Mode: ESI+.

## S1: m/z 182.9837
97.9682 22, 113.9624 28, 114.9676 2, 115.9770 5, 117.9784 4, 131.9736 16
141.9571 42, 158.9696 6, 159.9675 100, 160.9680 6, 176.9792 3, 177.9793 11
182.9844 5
Likely inorganic or metal-containing ion. It comes off at 14.7 min.

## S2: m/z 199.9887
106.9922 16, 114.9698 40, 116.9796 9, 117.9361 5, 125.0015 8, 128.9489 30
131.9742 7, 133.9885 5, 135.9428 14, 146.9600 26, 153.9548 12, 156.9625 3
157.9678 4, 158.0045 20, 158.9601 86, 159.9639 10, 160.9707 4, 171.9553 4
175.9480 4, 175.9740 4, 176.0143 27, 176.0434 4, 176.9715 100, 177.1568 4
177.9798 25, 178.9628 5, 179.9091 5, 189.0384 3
Likely inorganic or metal-containing ion. It comes off at 14.9 min.

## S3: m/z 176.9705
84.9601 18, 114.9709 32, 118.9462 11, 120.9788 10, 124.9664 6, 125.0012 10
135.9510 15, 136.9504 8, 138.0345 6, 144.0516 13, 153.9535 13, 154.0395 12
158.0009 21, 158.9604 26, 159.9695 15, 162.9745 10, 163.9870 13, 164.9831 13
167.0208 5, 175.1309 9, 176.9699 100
Precursor loses H2O to 158.9604. Tentative composition CH7O6P2+. It comes off at 14.9 min.

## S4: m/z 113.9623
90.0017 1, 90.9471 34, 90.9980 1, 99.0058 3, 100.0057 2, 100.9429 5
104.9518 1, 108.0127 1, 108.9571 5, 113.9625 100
Likely inorganic or metal-containing ion. It comes off at 14.8 min.

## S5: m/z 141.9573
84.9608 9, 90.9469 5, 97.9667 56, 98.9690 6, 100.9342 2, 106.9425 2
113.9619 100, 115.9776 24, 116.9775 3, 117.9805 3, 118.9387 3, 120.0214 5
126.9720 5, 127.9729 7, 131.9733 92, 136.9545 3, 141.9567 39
Likely inorganic or metal-containing ion. It comes off at 14.9 min.

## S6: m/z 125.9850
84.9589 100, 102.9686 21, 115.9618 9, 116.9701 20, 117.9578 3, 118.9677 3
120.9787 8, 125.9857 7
Likely inorganic or metal-containing ion. It comes off at 14.7 min.

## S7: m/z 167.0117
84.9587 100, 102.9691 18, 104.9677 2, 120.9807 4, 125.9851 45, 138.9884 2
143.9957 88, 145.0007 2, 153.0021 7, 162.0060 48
Likely inorganic or metal-containing ion. It comes off at 14.7 min.

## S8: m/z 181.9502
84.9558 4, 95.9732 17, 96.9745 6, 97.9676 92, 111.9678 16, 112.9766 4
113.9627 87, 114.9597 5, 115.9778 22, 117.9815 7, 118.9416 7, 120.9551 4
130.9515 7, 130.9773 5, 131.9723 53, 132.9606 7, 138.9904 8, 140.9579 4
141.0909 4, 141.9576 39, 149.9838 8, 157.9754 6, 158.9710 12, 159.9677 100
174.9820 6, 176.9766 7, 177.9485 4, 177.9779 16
Likely inorganic or metal-containing ion. It comes off at 15.0 min.

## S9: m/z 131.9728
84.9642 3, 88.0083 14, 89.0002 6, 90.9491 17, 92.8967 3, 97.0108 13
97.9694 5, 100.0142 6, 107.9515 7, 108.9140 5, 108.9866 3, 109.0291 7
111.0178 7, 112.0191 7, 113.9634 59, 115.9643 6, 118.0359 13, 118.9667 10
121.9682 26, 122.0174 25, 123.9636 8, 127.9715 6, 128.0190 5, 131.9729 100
Reads as iron adduct ion (FeC2H6NO2+). A better scan would help confirm this. It comes off at 14.8 min.

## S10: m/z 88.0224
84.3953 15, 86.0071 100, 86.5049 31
The ion is C3H6NS+. A better scan would help confirm this. It comes off at 14.7 min.

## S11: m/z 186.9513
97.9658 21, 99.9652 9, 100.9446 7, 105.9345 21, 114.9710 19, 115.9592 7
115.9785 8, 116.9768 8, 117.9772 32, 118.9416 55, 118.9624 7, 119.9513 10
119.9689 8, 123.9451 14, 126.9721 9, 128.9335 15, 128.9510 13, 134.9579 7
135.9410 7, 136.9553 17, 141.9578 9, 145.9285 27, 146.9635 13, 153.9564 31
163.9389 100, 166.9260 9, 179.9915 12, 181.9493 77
Likely inorganic or metal-containing ion. A better scan would help confirm this. It comes off at 15.0 min.

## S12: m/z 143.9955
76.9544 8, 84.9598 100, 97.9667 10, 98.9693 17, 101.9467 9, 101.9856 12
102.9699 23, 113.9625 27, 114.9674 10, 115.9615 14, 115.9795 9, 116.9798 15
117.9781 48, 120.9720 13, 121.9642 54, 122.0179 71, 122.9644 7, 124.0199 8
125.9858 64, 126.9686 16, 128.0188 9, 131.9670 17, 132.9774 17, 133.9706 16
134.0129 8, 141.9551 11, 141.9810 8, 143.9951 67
Likely inorganic or metal-containing ion. It comes off at 14.8 min.

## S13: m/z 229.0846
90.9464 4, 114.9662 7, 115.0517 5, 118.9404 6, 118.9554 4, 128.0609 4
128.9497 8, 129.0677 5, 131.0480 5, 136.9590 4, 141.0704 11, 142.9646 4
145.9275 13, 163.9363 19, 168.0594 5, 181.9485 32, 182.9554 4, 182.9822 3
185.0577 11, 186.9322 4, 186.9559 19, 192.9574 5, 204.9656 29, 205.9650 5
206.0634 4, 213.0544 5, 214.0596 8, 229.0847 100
The ion is C14H13O3+. A better scan would help confirm this. Much of the strong signal is not assigned to this ion. It comes off at 15.0 min.

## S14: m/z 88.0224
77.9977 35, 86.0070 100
The ion is C3H6NS+. A better scan would help confirm this. It comes off at 14.8 min.

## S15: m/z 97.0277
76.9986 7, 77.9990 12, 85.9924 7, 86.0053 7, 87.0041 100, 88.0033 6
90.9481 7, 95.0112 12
Tentative composition C5H5O2+. A better scan would help confirm this. Much of the strong signal is not assigned to this ion. It comes off at 14.9 min.

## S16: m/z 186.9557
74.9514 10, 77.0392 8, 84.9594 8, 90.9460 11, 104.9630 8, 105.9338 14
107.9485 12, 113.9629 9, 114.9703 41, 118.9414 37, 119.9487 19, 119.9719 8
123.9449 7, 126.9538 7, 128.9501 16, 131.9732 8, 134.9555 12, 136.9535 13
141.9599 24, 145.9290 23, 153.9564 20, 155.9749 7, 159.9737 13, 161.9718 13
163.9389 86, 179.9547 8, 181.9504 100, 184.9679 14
Likely inorganic or metal-containing ion. It comes off at 15.0 min.

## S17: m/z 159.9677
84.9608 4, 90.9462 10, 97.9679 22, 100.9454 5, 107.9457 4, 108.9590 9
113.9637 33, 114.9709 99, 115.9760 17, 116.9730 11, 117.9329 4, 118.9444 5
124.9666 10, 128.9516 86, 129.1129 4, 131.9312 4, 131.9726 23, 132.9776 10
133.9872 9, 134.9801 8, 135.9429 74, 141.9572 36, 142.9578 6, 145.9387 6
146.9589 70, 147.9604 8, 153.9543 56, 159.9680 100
Likely inorganic or metal-containing ion. It comes off at 14.9 min.

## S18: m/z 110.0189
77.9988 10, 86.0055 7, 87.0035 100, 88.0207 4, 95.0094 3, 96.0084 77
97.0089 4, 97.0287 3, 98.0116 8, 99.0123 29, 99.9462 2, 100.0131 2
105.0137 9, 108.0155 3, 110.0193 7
Reads as magnesium adduct ion (MgC2H7O2Na+). It comes off at 14.8 min.

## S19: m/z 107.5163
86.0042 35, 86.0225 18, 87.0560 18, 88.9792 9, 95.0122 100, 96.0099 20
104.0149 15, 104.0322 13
No confident formula. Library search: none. It comes off at 14.8 min.

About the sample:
Source: Citrus sinensis
MS platform: maXis 4G
Preparation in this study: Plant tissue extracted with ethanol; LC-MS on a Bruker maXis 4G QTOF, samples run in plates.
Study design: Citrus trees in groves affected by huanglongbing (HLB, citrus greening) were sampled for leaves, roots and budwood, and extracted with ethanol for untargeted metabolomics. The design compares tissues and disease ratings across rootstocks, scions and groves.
Sample metadata: strain: Temple; hlb disease rating: 3; genotype: rootstock: Cleopatra Mandarin; material: Leaf
Study: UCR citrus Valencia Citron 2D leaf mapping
